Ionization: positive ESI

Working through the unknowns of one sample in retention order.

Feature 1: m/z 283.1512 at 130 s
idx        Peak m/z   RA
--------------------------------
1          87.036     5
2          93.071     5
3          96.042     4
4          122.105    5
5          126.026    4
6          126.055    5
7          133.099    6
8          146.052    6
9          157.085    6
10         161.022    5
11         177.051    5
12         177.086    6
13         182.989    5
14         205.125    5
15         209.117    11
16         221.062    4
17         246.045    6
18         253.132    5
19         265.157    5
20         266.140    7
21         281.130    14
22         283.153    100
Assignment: Best ion formula, uncertain: C13H24NaO5+. A better scan would help confirm this.

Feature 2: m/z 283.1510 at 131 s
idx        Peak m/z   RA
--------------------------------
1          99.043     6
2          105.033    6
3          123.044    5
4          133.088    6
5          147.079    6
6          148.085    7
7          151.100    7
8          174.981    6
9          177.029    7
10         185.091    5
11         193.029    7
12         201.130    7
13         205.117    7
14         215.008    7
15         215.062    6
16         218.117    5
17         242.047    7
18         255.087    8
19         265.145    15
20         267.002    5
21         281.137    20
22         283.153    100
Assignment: Best ion formula, uncertain: C13H24NaO5+. A better scan would help confirm this.

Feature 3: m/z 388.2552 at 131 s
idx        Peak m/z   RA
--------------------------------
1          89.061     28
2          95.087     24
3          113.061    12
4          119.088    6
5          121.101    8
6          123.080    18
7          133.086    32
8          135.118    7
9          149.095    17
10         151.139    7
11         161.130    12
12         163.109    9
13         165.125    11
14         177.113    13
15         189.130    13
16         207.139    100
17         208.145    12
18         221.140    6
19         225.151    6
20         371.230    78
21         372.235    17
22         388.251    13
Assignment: Best ion formula, uncertain: C16H38NO9+. A better scan would help confirm this.

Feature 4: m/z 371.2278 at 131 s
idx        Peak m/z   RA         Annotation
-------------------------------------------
1          89.060     64         C4H9O2+
2          91.055     7
3          101.059    7          C5H9O2+
4          133.086    89         C6H13O3+
5          134.094    21
6          147.086    11
7          173.101    7
8          177.112    52         C8H17O4+ loss of C8H18O5
9          178.113    7
10         188.092    7
11         191.155    7
12         221.131    15
13         227.178    7
14         235.010    6
15         245.947    7
16         283.175    10         C12H27O7+ loss of C4H8O2
17         289.109    7
18         296.145    11
19         309.187    8
20         363.154    8
21         369.192    23
22         371.225    100        precursor
Assignment: Best ion formula, uncertain: C16H35O9+. (p = 0.58)

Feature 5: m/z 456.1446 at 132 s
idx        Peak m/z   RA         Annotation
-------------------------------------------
1          132.075    11
2          160.040    24         C9H6NO2+
3          170.030    13         C3H8NO7+
4          185.056    28         C7H9N2O4+
5          187.054    19
6          217.067    19         C4H13N2O8+
7          218.045    13         C11H8NO4+
8          235.072    10
9          245.050    10         C13H11NO2S+•
10         252.088    19
11         272.039    11         C10H10NO8+ loss of C9H16N2S
12         273.008    10
13         280.083    11
14         323.078    15         C12H19O8S+ loss of C7H7N3
15         326.137    11
16         349.088    32
17         350.106    10         C17H20NO5S+ loss of C2H6N2O3
18         393.126    10
19         409.174    27
20         422.089    12
21         439.115    100        C19H23N2O8S+ loss of NH3
22         440.117    14
Assignment: Likely formula C19H22N2O8S ([M+NH4]+, ion C19H26N3O8S+). A better scan would help confirm this. (p = 0.71)

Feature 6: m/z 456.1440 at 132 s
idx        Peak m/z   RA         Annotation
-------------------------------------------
1          81.034     10         C5H5O+
2          114.037    11         C5H8NS+
3          135.064    9
4          146.046    14         C8H6N2O+•
5          160.042    56         C6H10NO2S+
6          161.047    14
7          162.053    12
8          163.028    9
9          171.103    9
10         182.062    10
11         185.058    13
12         189.068    15
13         217.067    14         C13H13OS+
14         252.083    16
15         267.161    11         C18H21NO+•
16         280.084    18
17         349.085    83         C16H17N2O5S+ loss of C3H9NO3
18         393.112    14         C18H21N2O6S+ loss of CH5NO2
19         409.178    24
20         439.117    100        C19H23N2O8S+ loss of NH3
21         440.125    33         C19H24N2O8S+•
22         456.144    23         precursor
Assignment: Likely formula C19H22N2O8S ([M+NH4]+, ion C19H26N3O8S+). A better scan would help confirm this. (p = 0.72)

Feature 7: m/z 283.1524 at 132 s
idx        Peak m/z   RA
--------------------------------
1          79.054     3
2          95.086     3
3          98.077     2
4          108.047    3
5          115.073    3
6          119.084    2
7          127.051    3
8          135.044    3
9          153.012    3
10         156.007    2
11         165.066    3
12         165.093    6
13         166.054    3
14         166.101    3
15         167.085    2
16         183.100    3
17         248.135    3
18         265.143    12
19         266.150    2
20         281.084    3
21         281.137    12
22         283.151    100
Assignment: Best ion formula, uncertain: C13H24NaO5+. A better scan would help confirm this.

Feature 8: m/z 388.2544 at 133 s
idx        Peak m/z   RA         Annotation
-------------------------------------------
1          89.060     28         C4H9O2+ (*CCOCCO)
2          133.086    31         C6H13O3+ (*CCOCCOCCO)
3          177.112    20         C8H17O4+ (*CCOCCOCCOCCO)
4          207.138    12         C13H19O2+ loss of C3H19NO7
5          221.138    5
6          371.228    100        C16H35O9+ loss of NH3
7          372.230    14
8          388.254    19         precursor
Assignment: [M+NH4]+ of C16H34O9, probably Octaethylene glycol, OCCOCCOCCOCCOCCOCCOCCOCCO. (p = 0.87).
Structure candidates for C16H34O9 [M+NH4]+, most likely first: Octaethylene glycol, OCCOCCOCCOCCOCCOCCOCCOCCO 0.87; other 0.13

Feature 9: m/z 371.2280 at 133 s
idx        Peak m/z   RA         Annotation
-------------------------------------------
1          87.043     6          C4H7O2+
2          89.060     97         C4H9O2+
3          90.062     4
4          107.068    6
5          133.086    98         C6H13O3+
6          177.113    60         C8H17O4+ loss of C8H18O5
7          178.115    6
8          195.122    4          C8H19O5+ loss of C8H16O4
9          221.142    21
10         224.163    4
11         227.059    6
12         227.095    4
13         239.150    8
14         265.170    5
15         283.170    14
16         327.204    15
17         371.227    100        precursor
Assignment: Composition C16H35O9+; not identified further. A better scan would help confirm this. (p = 0.95)

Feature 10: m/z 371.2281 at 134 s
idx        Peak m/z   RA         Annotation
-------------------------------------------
1          89.060     72         C4H9O2+
2          133.086    83         C6H13O3+
3          134.089    4
4          177.113    50         C8H17O4+ loss of C8H18O5
5          195.122    3          C8H19O5+ loss of C8H16O4
6          221.140    12
7          265.167    10
8          283.177    5
9          327.198    8
10         369.133    4
11         371.229    100
Assignment: Composition C16H35O9+; not identified further. A better scan would help confirm this. (p = 0.96)

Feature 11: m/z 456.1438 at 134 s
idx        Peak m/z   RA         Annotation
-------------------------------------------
1          114.040    9
2          146.043    12
3          160.042    31         C6H10NO2S+
4          162.053    13
5          187.054    11
6          217.064    26
7          225.110    9
8          234.020    10
9          252.083    28
10         277.101    8          C14H17N2O2S+ loss of C5H9NO6
11         280.083    17         C16H12N2O3+•
12         307.092    16         C14H15N2O6+ loss of C5H11NO2S
13         321.087    20         C18H13N2O4+ loss of CH13NO4S
14         349.089    63         C15H15N3O7+•
15         409.175    38
16         411.122    16         C18H23N2O7S+ loss of CH3NO
17         412.256    18
18         439.117    100        C19H23N2O8S+ loss of NH3
19         440.122    13
20         441.114    12
21         453.224    21
22         456.148    25         precursor
Assignment: Likely formula C19H22N2O8S ([M+NH4]+, ion C19H26N3O8S+). (p = 0.74)

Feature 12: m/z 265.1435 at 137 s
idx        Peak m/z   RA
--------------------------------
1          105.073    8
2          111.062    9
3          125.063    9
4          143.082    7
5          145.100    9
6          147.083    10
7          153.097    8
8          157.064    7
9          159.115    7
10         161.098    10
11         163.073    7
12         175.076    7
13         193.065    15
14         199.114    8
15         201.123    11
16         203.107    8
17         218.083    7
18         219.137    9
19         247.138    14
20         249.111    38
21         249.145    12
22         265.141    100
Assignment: Mass differences fit CH2O2 to 219.137.

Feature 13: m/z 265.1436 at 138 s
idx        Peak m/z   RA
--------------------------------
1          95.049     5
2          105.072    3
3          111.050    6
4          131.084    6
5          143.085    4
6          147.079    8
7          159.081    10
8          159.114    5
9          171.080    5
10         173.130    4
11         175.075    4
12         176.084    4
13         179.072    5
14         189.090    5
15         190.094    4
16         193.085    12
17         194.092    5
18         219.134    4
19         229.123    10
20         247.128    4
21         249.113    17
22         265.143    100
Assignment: Composition C15H21O4+; not identified further.

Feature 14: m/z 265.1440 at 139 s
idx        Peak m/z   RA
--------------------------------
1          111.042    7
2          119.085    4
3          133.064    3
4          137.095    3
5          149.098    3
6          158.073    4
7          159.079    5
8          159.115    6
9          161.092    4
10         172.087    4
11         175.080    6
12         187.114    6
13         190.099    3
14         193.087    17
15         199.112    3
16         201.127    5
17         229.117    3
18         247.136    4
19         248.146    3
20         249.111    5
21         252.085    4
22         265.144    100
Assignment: Best ion formula, uncertain: C15H21O4+.

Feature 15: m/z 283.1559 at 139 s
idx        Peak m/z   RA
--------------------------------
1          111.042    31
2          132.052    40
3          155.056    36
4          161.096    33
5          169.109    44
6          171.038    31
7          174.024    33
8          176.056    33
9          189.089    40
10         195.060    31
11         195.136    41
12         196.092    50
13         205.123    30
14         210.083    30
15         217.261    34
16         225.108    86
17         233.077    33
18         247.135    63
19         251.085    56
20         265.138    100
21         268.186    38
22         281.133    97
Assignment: Mass differences fit 2 H2O to 247.135.

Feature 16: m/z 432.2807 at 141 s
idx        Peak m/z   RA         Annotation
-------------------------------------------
1          89.060     21         C4H9O2+
2          133.086    32         C6H13O3+
3          151.038    7          C8H7O3+
4          177.113    20         C8H17O4+
5          221.138    7          C10H21O5+
6          303.088    7
7          415.254    100        C18H39O10+ loss of NH3
8          416.261    25
9          432.282    32         precursor
Assignment: Best ion formula, uncertain: C18H42NO10+. This ion alone may not settle the call. (p = 0.87)

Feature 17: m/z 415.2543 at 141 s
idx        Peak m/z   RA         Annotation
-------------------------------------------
1          89.060     72         C4H9O2+ (*CCOCCO)
2          92.079     5
3          123.116    5          C9H15+
4          133.085    93         C6H13O3+ (*CCOCCOCCO)
5          175.096    7          C8H15O4+
6          177.113    73         C8H17O4+ (*CCOCCOCCOCCO)
7          178.116    13
8          193.064    6
9          216.124    8
10         221.136    19
11         223.164    5
12         246.113    6
13         250.075    6
14         265.167    7
15         283.171    5
16         309.194    6
17         327.225    5
18         371.233    11
19         385.114    10
20         397.230    5
21         413.225    8
22         415.253    100        precursor
Assignment: [M+H]+ of C18H38O10, probably Nonaethylene glycol, OCCOCCOCCOCCOCCOCCOCCOCCOCCO. A better scan would help confirm this. (p = 0.77).
Structure candidates for C18H38O10 [M+H]+, most likely first: Nonaethylene glycol, OCCOCCOCCOCCOCCOCCOCCOCCOCCO 0.77; OCCOCCOCCOCC(COCCO)COCCOCCOCCO 0.03; other 0.20

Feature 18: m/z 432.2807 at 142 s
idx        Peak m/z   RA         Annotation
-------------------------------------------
1          89.060     28         C4H9O2+ (*CCOCCO)
2          133.086    29         C6H13O3+ (*CCOCCOCCO)
3          177.114    14         C11H15NO+•
4          221.140    5
5          303.087    7
6          327.201    5          C14H31O8+ (*OCCOCCOCCOCCOCCOCCOCCO)
7          415.255    100        C18H39O10+ loss of NH3
8          416.260    12
9          432.281    36         precursor
Assignment: [M+NH4]+ of C18H38O10, probably Nonaethylene glycol, OCCOCCOCCOCCOCCOCCOCCOCCOCCO. (p = 0.87).
Structure candidates for C18H38O10 [M+NH4]+, most likely first: Nonaethylene glycol, OCCOCCOCCOCCOCCOCCOCCOCCOCCO 0.87; other 0.13

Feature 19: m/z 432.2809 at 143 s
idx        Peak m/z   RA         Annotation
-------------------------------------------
1          89.060     25         C4H9O2+ (*CCOCCO)
2          133.086    27         C6H13O3+ (*CCOCCOCCO)
3          177.112    18         C8H17O4+ (*CCOCCOCCOCCO)
4          221.138    5          C10H21O5+ (*CCOCCOCCOCCOCCO)
5          265.168    6
6          371.228    4          C16H35O9+ (*OCCOCCOCCOCCOCCOCCOCCOCCO)
7          415.253    100        C18H39O10+ loss of NH3
8          416.257    13
9          432.281    34         precursor
Assignment: [M+NH4]+ of C18H38O10, probably Nonaethylene glycol, OCCOCCOCCOCCOCCOCCOCCOCCOCCO. (p = 0.87).
Structure candidates for C18H38O10 [M+NH4]+, most likely first: Nonaethylene glycol, OCCOCCOCCOCCOCCOCCOCCOCCOCCO 0.87; other 0.13

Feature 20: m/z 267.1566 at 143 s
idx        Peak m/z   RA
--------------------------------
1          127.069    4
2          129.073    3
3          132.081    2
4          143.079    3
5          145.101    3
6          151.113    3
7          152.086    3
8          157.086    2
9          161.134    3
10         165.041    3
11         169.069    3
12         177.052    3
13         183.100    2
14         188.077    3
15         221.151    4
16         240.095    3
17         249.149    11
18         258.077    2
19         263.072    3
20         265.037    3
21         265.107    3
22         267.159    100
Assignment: Mass differences fit CH2O2 to 221.151. Low-mass fragments fit 165.041 C6H5N4O2+, 157.086 C8H13O3+, 132.081 C9H10N+.

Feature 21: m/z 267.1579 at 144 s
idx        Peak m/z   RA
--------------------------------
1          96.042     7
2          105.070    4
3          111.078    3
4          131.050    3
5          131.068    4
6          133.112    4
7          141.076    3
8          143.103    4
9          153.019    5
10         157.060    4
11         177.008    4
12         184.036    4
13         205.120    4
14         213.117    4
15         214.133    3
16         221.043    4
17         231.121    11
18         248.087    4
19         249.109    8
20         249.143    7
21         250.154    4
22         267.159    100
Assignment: Best ion formula, uncertain: C15H23O4+. A better scan would help confirm this.

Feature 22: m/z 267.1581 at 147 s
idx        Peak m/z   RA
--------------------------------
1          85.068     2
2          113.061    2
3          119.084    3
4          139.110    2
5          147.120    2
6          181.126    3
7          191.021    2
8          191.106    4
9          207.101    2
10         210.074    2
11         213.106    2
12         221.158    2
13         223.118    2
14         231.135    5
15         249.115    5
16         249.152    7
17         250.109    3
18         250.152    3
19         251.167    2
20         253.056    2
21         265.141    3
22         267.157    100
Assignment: Best ion formula, uncertain: C13H24NaO4+. A better scan would help confirm this.
